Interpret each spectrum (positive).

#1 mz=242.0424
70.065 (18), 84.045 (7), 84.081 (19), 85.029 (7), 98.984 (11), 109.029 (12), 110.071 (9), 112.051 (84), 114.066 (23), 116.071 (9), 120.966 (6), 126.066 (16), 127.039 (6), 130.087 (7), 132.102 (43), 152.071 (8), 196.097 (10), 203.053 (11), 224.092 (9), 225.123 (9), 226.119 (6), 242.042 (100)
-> Best ion formula, uncertain: C8H13KNO5+. This ion alone may not settle the call. Elutes at 0.3 min.

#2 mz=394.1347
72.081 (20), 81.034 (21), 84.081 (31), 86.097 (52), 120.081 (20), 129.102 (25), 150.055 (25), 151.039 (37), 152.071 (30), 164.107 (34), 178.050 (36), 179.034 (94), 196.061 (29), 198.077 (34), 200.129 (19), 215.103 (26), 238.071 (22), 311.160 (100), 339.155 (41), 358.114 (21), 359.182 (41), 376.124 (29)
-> Likely formula C15H23NO11 ([M+H]+, ion C15H24NO11+). Confidence 0.98. Elutes at 0.4 min.
Candidates for C15H23NO11 [M+H]+, with the chance of each: 0.13 CC(=O)NC1C(O)CC(O)(C(=O)O)OC1C(OC(C)=O)C(O)COC(C)=O; 0.05 CC(=O)NC(C(O)CC(=O)C(=O)O)C(O)C(OC(C)=O)C(O)COC(C)=O; 0.82 something else
Peaks: 72.081 = C4H10N+; 81.034 = C5H5O+; 84.081 = C5H10N+; 86.097 = C5H12N+; 120.081 = C8H10N+; 150.055 = C8H8NO2+; 151.039 = C8H7O3+; 152.071 = C8H10NO2+; 164.107 = C10H14NO+; 178.050 = C9H8NO3+; 179.034 = C9H7O4+; 196.061 = C9H10NO4+; 198.077 = C9H12NO4+; 200.129 = C10H18NO3+; 358.114 = C15H20NO9+ loss of 2 H2O; 376.124 = C15H22NO10+ loss of H2O

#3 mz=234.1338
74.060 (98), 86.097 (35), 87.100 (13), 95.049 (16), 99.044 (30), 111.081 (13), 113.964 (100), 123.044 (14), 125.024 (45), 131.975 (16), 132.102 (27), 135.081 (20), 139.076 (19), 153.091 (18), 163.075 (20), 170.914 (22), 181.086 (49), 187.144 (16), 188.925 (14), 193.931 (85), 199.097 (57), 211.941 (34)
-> Best ion formula, uncertain: C10H20NO5+. Confidence 0.56. Elutes at 0.7 min.
Peaks: 74.060 = C3H8NO+; 86.097 = C5H12N+; 95.049 = C6H7O+; 99.044 = C5H7O2+; 111.081 = C7H11O+; 123.044 = C7H7O2+; 125.024 = C6H5O3+; 132.102 = C6H14NO2+; 135.081 = C9H11O+ loss of CH9NO4; 139.076 = C8H11O2+ loss of C2H9NO3; 153.091 = C9H13O2+ loss of CH7NO3; 163.075 = C10H11O2+ loss of H9NO3; 181.086 = C10H13O3+ loss of 2 H2O + NH3; 199.097 = C10H15O4+ loss of H2O + NH3

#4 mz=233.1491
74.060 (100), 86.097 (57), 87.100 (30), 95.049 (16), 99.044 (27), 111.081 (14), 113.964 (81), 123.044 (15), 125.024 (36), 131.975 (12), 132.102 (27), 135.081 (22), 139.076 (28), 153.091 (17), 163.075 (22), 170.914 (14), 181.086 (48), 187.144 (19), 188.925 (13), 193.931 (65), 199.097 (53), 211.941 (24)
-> Likely formula C10H20N2O4 ([M+H]+, ion C10H21N2O4+). Confidence 0.86. Elutes at 0.8 min.
Peaks: 74.060 = C3H8NO+; 86.097 = C5H12N+; 95.049 = C6H7O+; 99.044 = C5H7O2+; 111.081 = C7H11O+; 123.044 = C7H7O2+; 125.024 = C6H5O3+; 132.102 = C6H14NO2+; 135.081 = C9H11O+ loss of CH10N2O3; 139.076 = C8H11O2+ loss of C2H10N2O2; 153.091 = C9H13O2+ loss of CH8N2O2; 187.144 = C9H19N2O2+ loss of CH2O2

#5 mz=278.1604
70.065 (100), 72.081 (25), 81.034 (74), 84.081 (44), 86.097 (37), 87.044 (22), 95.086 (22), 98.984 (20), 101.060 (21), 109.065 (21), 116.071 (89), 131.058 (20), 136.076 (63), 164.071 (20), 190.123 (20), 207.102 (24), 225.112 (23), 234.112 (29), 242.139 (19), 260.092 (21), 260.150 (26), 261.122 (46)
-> Best ion formula, uncertain: C12H24NO6+. Confidence 0.68. Elutes at 0.8 min.
Peaks: 70.065 = C4H8N+; 72.081 = C4H10N+; 81.034 = C5H5O+; 84.081 = C5H10N+; 86.097 = C5H12N+; 87.044 = C4H7O2+; 95.086 = C7H11+; 101.060 = C5H9O2+; 109.065 = C7H9O+; 116.071 = C5H10NO2+; 136.076 = C8H10NO+; 164.071 = C9H10NO2+; 207.102 = C12H15O3+ loss of H9NO3; 225.112 = C12H17O4+ loss of 2 H2O + NH3; 242.139 = C12H20NO4+ loss of 2 H2O; 260.150 = C12H22NO5+ loss of H2O

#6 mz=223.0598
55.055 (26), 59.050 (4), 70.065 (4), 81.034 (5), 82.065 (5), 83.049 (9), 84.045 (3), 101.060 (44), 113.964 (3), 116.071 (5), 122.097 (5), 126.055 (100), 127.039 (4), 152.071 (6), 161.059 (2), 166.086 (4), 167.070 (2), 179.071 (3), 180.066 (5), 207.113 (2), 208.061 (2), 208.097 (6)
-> Small ions: 116.071 C5H10NO2+, 101.060 C5H9O2+, 83.049 C5H7O+, 55.055 C4H7+. No formula scored well. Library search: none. Elutes at 0.8 min.

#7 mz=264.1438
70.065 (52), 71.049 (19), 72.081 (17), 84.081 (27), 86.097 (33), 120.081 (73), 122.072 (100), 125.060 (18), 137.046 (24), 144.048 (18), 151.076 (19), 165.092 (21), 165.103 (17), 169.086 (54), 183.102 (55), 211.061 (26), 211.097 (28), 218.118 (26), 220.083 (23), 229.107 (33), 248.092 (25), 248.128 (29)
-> Best ion formula, uncertain: C11H22NO6+. This ion alone may not settle the call. Confidence 0.60. Elutes at 0.9 min.
Peaks: 71.049 = C4H7O+; 125.060 = C7H9O2+; 151.076 = C9H11O2+; 165.092 = C10H13O2+ loss of CH9NO4; 169.086 = C9H13O3+ loss of C2H9NO3; 183.102 = C10H15O3+ loss of CH7NO3; 211.097 = C11H15O4+ loss of 2 H2O + NH3; 229.107 = C11H17O5+ loss of H2O + NH3

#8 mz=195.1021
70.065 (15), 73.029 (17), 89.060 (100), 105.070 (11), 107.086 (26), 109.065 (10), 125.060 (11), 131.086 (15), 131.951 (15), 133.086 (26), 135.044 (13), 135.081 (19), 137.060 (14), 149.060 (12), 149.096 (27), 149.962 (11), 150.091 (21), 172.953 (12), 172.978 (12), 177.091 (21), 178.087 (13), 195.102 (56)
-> Mass differences fit H2O to 177.091, CH2O2 to 149.096, C2H4O2 to 135.081, CH2O2 + H2O to 131.086. Small ions: 150.091 C9H12NO+, 149.096 C10H13O+, 137.060 C8H9O2+, 135.081 C9H11O+, 131.086 C10H11+, 125.060 C7H9O2+, 109.065 C7H9O+, 107.086 C8H11+, 105.070 C8H9+, 89.060 C4H9O2+, 73.029 C3H5O2+, 70.065 C4H8N+. Possible markers: 89.060 (polyethylene glycol unit), 70.065 (proline immonium). No formula scored well. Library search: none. Elutes at 1.3 min.

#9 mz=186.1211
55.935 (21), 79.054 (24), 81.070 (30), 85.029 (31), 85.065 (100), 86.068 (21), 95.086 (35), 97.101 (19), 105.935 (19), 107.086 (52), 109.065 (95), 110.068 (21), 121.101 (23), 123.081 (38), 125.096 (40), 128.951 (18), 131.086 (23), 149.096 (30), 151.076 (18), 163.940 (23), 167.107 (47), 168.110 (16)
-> Likely formula C10H16O3 ([M+H]+, ion C10H17O3+). What was isolated is the M+1 isotope of that ion. Confidence 0.71. Elutes at 1.4 min.

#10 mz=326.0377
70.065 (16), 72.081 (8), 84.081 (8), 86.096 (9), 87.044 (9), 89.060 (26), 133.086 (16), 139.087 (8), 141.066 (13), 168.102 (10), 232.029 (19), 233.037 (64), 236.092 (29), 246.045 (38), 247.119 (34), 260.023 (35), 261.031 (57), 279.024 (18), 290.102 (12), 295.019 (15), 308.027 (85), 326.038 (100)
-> [M+H]+ of C11H11N5O3S2, probably Urothion, CSc1c(C(O)CO)sc2nc3nc(N)[nH]c(=O)c3nc12. Confidence 0.70. Elutes at 1.5 min.
Candidates for C11H11N5O3S2 [M+H]+, with the chance of each: 0.70 Urothion, CSc1c(C(O)CO)sc2nc3nc(N)[nH]c(=O)c3nc12; 0.30 something else
Peaks: 70.065 = C4H8N+; 87.044 = C4H7O2+; 141.066 = C6H9N2O2+; 232.029 = C9H6N5OS+ loss of C2H6O2S; 233.037 = C9H7N5OS+•; 246.045 = C10H8N5OS+ loss of CH4O2S; 260.023 = C10H6N5O2S+ loss of CH6OS; 261.031 = C10H7N5O2S+•; 279.024 = C10H9N5OS2+•; 295.019 = C10H9N5O2S2+•; 308.027 = C11H10N5O2S2+ loss of H2O; 326.038 = C11H12N5O3S2+ (precursor)

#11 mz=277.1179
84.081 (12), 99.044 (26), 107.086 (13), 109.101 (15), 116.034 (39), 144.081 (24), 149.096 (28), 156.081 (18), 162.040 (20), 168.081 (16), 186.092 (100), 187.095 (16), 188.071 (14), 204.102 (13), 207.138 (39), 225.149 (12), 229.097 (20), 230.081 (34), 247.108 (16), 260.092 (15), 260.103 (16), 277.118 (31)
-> Reads as calcium adduct ion (CaC8H21N4O4+). Confidence 0.57. Elutes at 1.7 min.

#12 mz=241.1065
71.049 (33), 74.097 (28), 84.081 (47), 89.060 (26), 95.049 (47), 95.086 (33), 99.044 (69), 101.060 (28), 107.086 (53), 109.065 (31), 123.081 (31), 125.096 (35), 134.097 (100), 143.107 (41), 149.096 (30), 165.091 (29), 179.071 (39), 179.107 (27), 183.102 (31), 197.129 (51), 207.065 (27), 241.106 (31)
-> Mass differences fit C5H8O4 to 109.065, C6H10O4 to 95.049. Small ions: 149.096 C10H13O+, 143.107 C8H15O2+, 134.097 C9H12N+, 125.096 C8H13O+, 123.081 C8H11O+, 109.065 C7H9O+, 107.086 C8H11+, 101.060 C5H9O2+, 99.044 C5H7O2+, 95.086 C7H11+, 95.049 C6H7O+, 89.060 C4H9O2+, 84.081 C5H10N+, 74.097 C4H12N+, 71.049 C4H7O+. Possible markers: 89.060 (polyethylene glycol unit), 84.081 (lysine or pipecolate immonium). No formula scored well. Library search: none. Elutes at 1.8 min.

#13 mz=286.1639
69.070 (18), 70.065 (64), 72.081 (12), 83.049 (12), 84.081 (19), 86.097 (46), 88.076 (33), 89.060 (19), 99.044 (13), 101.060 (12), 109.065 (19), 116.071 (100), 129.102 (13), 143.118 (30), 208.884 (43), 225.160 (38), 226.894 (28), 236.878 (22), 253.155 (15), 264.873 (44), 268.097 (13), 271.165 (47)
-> Small ions: 143.118 C7H15N2O+, 129.102 C6H13N2O+, 116.071 C5H10NO2+, 109.065 C7H9O+, 101.060 C5H9O2+, 99.044 C5H7O2+, 89.060 C4H9O2+, 88.076 C4H10NO+, 86.097 C5H12N+, 84.081 C5H10N+, 83.049 C5H7O+, 72.081 C4H10N+, 70.065 C4H8N+, 69.070 C5H9+. Possible markers: 89.060 (polyethylene glycol unit), 86.097 (leucine or isoleucine immonium), 84.081 (lysine or pipecolate immonium). No formula scored well. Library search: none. Elutes at 1.8 min.

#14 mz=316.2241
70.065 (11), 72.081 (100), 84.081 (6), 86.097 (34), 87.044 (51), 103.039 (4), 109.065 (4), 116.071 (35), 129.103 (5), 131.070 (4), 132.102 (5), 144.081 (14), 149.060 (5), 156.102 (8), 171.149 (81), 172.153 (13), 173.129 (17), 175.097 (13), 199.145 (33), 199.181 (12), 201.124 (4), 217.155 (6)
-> Tentatively CC(C)C(N)C(=O)NC(C(=O)NC(C(=O)O)C(C)C)C(C)C or a related isomer (C15H29N3O4, [M+H]+). Class: Polypeptides. Confidence 0.68. Elutes at 1.9 min.
Candidates for C15H29N3O4 [M+H]+, with the chance of each: 0.68 CC(C)C(N)C(=O)NC(C(=O)NC(C(=O)O)C(C)C)C(C)C; 0.32 something else
Peaks: 70.065 = C4H8N+; 72.081 = C4H10N+; 84.081 = C5H10N+; 86.097 = C5H12N+; 87.044 = C4H7O2+; 103.039 = C4H7O3+; 109.065 = C7H9O+; 116.071 = C5H10NO2+; 129.103 = C6H13N2O+; 131.070 = C6H11O3+; 132.102 = C6H14NO2+; 144.081 = C10H10N+; 149.060 = C9H9O2+; 156.102 = C8H14NO2+; 171.149 = C9H19N2O+; 173.129 = C8H17N2O2+; 175.097 = C8H15O4+; 199.145 = C10H19N2O2+; 199.181 = C11H23N2O+; 201.124 = C9H17N2O3+; 217.155 = C10H21N2O3+ loss of C5H9NO

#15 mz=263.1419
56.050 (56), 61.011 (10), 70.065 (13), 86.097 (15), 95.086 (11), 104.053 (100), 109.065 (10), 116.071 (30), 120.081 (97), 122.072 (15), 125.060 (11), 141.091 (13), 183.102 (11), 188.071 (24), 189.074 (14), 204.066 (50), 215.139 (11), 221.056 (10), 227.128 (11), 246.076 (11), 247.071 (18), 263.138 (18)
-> Tentatively Met-Leu, CSCCC(N)C(=O)NC(CC(C)C)C(=O)O or a related isomer (C11H22N2O3S, [M+H]+). Class: Carboxylic acids and derivatives. Confidence 0.58. Elutes at 1.9 min.
Candidates for C11H22N2O3S [M+H]+, with the chance of each: 0.20 methionylisoleucine, CCC(C)C(NC(=O)C(N)CCSC)C(=O)O; 0.09 Met-Leu, CSCCC(N)C(=O)NC(CC(C)C)C(=O)O; 0.71 something else
Peaks: 56.050 = C3H6N+; 61.011 = C2H5S+; 70.065 = C4H8N+; 86.097 = C5H12N+; 95.086 = C7H11+; 104.053 = C4H10NS+; 109.065 = C7H9O+; 116.071 = C5H10NO2+; 120.081 = C8H10N+; 125.060 = C7H9O2+; 141.091 = C8H13O2+; 183.102 = C10H15O3+ loss of CH8N2S; 215.139 = C10H19N2O3+ loss of CH4S

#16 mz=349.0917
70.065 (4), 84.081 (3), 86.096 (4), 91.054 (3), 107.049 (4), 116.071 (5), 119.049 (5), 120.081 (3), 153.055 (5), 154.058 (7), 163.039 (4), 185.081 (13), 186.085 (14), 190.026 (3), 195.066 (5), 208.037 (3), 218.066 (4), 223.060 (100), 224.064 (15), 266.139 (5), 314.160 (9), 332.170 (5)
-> Likely formula C17H16O8 ([M+H]+, ion C17H17O8+). Confidence 0.74. Elutes at 2.0 min.
Peaks: 119.049 = C8H7O+; 153.055 = C8H9O3+; 163.039 = C9H7O3+; 185.081 = C9H13O4+; 195.066 = C10H11O4+; 223.060 = C11H11O5+

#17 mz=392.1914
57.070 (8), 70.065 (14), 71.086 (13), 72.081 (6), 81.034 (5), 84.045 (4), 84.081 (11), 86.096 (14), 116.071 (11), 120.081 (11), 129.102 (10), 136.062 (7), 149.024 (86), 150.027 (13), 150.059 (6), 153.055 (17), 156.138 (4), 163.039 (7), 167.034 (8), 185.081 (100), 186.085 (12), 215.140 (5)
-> Likely formula C17H26O9 ([M+NH4]+, ion C17H30NO9+). Confidence 0.80. Elutes at 2.1 min.
Peaks: 57.070 = C4H9+; 71.086 = C5H11+; 81.034 = C5H5O+; 149.024 = C8H5O3+; 153.055 = C8H9O3+; 156.138 = C9H18NO+; 163.039 = C9H7O3+; 167.034 = C8H7O4+; 185.081 = C9H13O4+

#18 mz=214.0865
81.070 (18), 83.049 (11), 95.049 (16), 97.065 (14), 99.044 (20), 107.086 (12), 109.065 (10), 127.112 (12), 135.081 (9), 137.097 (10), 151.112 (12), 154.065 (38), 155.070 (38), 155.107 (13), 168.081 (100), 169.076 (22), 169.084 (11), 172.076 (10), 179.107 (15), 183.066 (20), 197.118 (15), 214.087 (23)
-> Likely formula C13H11NO2 ([M+H]+, ion C13H12NO2+). Elutes at 2.1 min.

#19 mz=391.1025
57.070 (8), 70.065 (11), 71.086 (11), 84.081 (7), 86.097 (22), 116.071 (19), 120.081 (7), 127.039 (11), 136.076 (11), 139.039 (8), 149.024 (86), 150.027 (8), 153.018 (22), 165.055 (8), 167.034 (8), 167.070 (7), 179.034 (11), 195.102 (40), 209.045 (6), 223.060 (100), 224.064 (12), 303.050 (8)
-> Small ions: 139.039 C7H7O3+, 136.076 C8H10NO+, 127.039 C6H7O3+, 120.081 C8H10N+, 116.071 C5H10NO2+, 86.097 C5H12N+, 84.081 C5H10N+, 71.086 C5H11+, 70.065 C4H8N+, 57.070 C4H9+. Possible markers: 86.097 (leucine or isoleucine immonium). No formula scored well. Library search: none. Elutes at 2.3 min.

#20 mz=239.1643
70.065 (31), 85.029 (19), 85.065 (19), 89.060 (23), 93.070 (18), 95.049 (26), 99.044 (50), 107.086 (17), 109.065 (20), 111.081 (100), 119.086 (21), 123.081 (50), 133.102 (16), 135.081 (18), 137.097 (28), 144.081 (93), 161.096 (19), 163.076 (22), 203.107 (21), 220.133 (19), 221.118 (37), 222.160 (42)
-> Small ions: 137.097 C9H13O+, 135.081 C9H11O+, 133.102 C10H13+, 123.081 C8H11O+, 119.086 C9H11+, 111.081 C7H11O+, 109.065 C7H9O+, 107.086 C8H11+, 99.044 C5H7O2+, 95.049 C6H7O+, 93.070 C7H9+, 89.060 C4H9O2+, 85.065 C5H9O+, 85.029 C4H5O2+. Possible markers: 89.060 (polyethylene glycol unit). No formula scored well. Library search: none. Elutes at 2.6 min.

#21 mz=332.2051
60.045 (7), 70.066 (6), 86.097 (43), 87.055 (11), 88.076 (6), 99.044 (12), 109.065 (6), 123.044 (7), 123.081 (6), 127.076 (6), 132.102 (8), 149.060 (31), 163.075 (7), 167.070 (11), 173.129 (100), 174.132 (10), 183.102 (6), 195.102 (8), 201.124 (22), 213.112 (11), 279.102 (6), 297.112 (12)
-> Small ions: 173.129 C8H17N2O2+, 132.102 C6H14NO2+, 127.076 C7H11O2+, 123.081 C8H11O+, 123.044 C7H7O2+, 109.065 C7H9O+, 99.044 C5H7O2+, 88.076 C4H10NO+, 87.055 C3H7N2O+, 86.097 C5H12N+, 70.066 C4H8N+, 60.045 C2H6NO+. Possible markers: 86.097 (leucine or isoleucine immonium). No formula scored well. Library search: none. Elutes at 2.6 min.

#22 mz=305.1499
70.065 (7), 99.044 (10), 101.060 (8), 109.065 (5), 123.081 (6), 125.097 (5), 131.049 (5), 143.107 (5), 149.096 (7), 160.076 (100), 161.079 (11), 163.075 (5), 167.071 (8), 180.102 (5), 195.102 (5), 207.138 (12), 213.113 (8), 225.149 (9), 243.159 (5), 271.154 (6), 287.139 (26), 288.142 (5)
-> Best ion formula, uncertain: C16H21N2O4+. This scan alone may not settle the call. Confidence 0.79. Elutes at 2.6 min.
Peaks: 70.065 = C4H8N+; 99.044 = C5H7O2+; 101.060 = C5H9O2+; 109.065 = C7H9O+; 123.081 = C8H11O+; 125.097 = C8H13O+; 131.049 = C9H7O+; 143.107 = C8H15O2+; 149.096 = C10H13O+; 160.076 = C10H10NO+; 163.075 = C10H11O2+; 167.071 = C9H11O3+; 180.102 = C10H14NO2+; 195.102 = C11H15O3+; 207.138 = C13H19O2+ loss of C3H2N2O2; 213.113 = C11H17O4+ loss of C5H4N2; 287.139 = C16H19N2O3+ loss of H2O

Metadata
Sample origin: Homo sapiens
Mass spectrometer: Q Exactive
Study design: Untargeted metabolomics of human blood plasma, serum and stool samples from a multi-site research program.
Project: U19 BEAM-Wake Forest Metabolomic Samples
Tags: Serum, Plasma, Fecal
